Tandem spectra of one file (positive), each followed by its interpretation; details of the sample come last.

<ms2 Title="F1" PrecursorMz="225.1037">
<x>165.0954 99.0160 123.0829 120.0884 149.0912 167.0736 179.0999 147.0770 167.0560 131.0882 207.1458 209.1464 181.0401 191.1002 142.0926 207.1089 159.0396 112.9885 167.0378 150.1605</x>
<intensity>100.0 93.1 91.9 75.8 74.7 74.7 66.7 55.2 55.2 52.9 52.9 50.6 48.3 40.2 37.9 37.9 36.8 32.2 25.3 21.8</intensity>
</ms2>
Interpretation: Neutral losses: CH2O2 to 179.0999. No confident formula. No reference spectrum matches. tR 2.7 min.

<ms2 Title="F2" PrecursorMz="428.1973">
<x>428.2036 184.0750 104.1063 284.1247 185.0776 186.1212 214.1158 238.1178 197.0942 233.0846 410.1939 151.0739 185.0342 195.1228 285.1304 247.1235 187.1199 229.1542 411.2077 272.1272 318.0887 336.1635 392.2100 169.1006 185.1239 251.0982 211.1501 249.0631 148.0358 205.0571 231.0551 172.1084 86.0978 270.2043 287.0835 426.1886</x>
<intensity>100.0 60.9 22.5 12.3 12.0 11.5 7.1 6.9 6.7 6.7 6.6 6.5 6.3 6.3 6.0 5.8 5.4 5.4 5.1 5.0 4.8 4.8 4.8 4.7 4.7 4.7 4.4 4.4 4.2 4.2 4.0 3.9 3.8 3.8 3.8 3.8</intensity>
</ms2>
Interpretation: Neutral losses: H2O to 410.1939. Small ions: 104.1063 C5H14NO+, 86.0978 C5H12N+. No confident formula. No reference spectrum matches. tR 2.8 min.

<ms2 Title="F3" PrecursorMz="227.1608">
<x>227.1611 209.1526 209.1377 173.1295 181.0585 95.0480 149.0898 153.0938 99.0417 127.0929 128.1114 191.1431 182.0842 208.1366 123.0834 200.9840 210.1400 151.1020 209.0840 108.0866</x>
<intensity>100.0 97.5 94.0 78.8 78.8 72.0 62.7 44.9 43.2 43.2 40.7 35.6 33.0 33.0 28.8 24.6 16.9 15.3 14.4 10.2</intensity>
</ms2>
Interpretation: Neutral losses: H2O to 209.1526, 2 H2O to 191.1431, 3 H2O to 173.1295. No confident formula. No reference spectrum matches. tR 2.9 min.

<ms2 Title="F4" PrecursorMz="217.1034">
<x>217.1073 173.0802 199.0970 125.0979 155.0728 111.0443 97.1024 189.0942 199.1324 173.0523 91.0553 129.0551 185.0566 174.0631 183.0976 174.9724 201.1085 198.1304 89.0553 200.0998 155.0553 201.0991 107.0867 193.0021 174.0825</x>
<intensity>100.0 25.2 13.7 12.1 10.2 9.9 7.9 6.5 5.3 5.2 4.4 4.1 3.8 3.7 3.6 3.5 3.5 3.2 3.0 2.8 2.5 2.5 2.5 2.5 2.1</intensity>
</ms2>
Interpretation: Small ions: 125.0979 C8H13O+, 107.0867 C8H11+, 97.1024 C7H13+. Ranked ion formulas (unconfirmed): C10H17O5+ (46% of fragment height). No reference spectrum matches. tR 2.9 min.

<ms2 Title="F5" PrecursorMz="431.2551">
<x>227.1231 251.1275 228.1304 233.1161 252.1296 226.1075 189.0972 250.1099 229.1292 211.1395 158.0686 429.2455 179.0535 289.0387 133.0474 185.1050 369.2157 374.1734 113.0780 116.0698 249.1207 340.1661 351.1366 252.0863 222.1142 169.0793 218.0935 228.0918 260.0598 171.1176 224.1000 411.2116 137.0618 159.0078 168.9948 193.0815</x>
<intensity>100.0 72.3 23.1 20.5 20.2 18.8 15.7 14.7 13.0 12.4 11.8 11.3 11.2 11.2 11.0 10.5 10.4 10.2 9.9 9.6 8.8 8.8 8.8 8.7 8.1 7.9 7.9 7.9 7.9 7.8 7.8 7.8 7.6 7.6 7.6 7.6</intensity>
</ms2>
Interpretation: Small ions: 171.1176 C13H15+, 116.0698 C5H10NO2+. No confident formula. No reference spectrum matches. tR 2.9 min.

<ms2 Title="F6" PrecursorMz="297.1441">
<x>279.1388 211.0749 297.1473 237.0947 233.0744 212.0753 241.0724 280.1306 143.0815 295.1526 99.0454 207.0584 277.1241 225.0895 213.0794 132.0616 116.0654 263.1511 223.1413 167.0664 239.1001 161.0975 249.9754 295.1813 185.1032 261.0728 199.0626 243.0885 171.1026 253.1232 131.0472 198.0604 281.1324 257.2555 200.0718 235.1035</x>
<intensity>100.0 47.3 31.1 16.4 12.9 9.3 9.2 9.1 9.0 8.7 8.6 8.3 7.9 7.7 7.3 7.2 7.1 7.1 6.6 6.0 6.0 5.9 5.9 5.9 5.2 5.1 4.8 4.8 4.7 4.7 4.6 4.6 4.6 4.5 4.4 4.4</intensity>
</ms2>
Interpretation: Tentative composition C14H21N2O5+. The call may need more than this one scan. Some main peaks are unassigned, so the spectrum may be mixed. tR 2.9 min.

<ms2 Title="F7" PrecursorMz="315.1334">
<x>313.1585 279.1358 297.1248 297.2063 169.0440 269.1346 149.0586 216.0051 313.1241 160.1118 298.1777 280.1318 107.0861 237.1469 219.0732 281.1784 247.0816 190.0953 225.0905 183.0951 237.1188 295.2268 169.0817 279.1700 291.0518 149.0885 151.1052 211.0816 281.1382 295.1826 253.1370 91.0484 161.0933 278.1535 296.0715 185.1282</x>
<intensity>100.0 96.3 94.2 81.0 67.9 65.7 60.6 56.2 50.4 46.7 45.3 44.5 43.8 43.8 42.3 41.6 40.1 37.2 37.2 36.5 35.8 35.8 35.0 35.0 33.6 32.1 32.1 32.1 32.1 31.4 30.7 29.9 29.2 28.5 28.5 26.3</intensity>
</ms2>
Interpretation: Neutral losses: H2O to 297.1248, C5H8O4 to 183.0951. Small ions: 107.0861 C8H11+. No confident formula. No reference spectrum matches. tR 3.0 min.

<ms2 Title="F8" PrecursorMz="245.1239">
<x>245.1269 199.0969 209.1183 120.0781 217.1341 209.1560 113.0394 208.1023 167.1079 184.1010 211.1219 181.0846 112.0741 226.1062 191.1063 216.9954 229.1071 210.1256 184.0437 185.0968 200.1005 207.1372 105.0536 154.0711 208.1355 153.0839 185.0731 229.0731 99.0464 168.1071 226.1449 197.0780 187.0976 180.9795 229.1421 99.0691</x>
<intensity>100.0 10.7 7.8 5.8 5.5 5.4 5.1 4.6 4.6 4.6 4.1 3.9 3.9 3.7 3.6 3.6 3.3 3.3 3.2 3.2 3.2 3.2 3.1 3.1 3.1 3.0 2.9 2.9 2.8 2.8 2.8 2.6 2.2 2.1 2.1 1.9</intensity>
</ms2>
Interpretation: Neutral losses: C6H10O4 to 99.0691. No confident formula. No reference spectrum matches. tR 3.0 min.

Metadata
Species: Mus musculus
Acquired on: maXis
Study design: Mice with atopic dermatitis model samples grouped G1 to G4 were analysed by LC-MS, alongside cultures of Staphylococcus aureus SA113 extracted with different solvents. Blanks and a standard mix were run for quality control.
Preparation in this study: Mouse samples and SA113 culture extracts (EtOAc/CHCl3 or MeOH) analysed by LC-MS on a maXis qTOF instrument.
Group: G2
Project: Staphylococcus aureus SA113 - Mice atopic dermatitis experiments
